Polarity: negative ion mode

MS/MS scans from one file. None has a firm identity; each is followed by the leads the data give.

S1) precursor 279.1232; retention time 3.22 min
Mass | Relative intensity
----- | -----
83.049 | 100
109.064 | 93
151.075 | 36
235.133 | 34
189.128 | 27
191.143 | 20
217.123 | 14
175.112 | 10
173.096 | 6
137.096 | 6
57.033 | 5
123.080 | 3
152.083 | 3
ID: Likely formula C15H20O5 ([M-H]-, ion C15H19O5-).

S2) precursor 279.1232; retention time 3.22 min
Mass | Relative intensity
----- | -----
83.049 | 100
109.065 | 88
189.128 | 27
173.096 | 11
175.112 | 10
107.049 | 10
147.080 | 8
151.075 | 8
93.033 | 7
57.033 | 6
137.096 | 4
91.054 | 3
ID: Likely formula C15H20O5 ([M-H]-, ion C15H19O5-).

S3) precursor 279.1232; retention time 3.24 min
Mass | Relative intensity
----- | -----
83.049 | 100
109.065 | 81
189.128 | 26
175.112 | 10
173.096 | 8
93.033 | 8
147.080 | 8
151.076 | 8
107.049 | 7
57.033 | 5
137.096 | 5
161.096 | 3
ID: Likely formula C15H20O5 ([M-H]-, ion C15H19O5-).

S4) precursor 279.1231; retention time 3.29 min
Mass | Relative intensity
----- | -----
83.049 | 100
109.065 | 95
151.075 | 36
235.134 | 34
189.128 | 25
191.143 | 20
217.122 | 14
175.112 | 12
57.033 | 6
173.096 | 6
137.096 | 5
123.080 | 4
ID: Likely formula C15H20O5 ([M-H]-, ion C15H19O5-).

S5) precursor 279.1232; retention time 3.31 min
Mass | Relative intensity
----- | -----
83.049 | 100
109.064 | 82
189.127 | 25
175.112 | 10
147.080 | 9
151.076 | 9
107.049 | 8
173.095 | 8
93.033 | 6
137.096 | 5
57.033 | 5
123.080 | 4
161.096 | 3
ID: Likely formula C15H20O5 ([M-H]-, ion C15H19O5-).

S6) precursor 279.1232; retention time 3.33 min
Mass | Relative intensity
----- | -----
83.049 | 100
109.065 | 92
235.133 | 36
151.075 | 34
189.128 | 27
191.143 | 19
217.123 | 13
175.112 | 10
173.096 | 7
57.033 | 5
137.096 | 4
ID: Likely formula C15H20O5 ([M-H]-, ion C15H19O5-).

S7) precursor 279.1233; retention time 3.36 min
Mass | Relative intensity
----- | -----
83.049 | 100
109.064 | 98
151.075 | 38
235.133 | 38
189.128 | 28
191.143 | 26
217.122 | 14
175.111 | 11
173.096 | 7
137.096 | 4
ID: Likely formula C15H20O5 ([M-H]-, ion C15H19O5-).

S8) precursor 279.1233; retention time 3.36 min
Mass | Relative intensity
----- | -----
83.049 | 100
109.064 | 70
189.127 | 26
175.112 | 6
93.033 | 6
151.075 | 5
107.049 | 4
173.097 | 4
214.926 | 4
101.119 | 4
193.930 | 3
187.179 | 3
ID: Likely formula C15H20O5 ([M-H]-, ion C15H19O5-).

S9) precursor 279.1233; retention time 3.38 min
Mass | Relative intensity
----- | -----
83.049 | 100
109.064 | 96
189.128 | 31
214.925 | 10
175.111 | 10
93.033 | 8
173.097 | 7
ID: Likely formula C15H20O5 ([M-H]-, ion C15H19O5-).

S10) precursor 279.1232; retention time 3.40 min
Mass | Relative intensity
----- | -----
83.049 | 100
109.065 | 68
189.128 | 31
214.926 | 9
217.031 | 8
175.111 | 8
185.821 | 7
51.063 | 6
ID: Likely formula C15H20O5 ([M-H]-, ion C15H19O5-).

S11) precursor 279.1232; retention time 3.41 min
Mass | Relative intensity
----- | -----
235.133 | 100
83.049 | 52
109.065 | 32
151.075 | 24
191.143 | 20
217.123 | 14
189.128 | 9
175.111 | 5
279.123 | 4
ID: Likely formula C15H20O5 ([M-H]-, ion C15H19O5-).

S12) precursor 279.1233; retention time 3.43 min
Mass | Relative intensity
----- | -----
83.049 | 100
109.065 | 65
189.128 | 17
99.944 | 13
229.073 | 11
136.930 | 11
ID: Likely formula C15H20O5 ([M-H]-, ion C15H19O5-).

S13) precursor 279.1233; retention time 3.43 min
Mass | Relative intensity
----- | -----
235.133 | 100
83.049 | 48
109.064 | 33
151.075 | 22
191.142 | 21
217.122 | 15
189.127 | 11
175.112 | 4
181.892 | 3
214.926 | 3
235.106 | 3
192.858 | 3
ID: Likely formula C15H20O5 ([M-H]-, ion C15H19O5-).

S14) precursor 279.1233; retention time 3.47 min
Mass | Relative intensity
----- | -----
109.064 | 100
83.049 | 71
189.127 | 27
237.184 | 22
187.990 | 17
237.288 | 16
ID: Likely formula C15H20O5 ([M-H]-, ion C15H19O5-). Some main peaks are unassigned, so the spectrum may be mixed.

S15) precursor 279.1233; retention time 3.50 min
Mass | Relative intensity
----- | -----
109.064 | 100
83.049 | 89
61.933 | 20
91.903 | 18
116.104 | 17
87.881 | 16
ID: Ion formula probably C15H19O5-. Some main peaks are unassigned, so the spectrum may be mixed.

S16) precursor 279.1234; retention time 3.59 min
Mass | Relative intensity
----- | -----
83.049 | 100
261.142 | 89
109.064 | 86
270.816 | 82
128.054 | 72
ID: Ion formula probably C15H19O5-. Some main peaks are unassigned, so the spectrum may be mixed.

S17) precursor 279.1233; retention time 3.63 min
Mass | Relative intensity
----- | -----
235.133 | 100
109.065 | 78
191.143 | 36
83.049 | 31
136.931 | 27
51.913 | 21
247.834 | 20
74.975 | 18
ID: Likely formula C15H20O5 ([M-H]-, ion C15H19O5-).

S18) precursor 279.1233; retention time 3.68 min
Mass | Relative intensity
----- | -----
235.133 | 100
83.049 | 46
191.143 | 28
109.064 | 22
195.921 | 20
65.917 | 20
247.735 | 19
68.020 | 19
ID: Likely formula C15H20O5 ([M-H]-, ion C15H19O5-).

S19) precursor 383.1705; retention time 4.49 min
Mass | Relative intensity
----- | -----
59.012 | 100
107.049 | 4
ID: Ion formula C19H27O8-; adduct and structure open.

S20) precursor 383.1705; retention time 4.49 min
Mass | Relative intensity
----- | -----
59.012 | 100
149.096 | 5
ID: Ion formula C19H27O8-; adduct and structure open.

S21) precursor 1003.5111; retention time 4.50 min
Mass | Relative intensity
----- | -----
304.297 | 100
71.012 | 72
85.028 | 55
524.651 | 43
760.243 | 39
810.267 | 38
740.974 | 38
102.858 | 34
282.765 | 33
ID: Ion formula probably C49H79O21-. Some main peaks are unassigned, so the spectrum may be mixed.

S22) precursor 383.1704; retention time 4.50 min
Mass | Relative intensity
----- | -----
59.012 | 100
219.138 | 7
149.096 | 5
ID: Ion formula C19H27O8-; adduct and structure open.
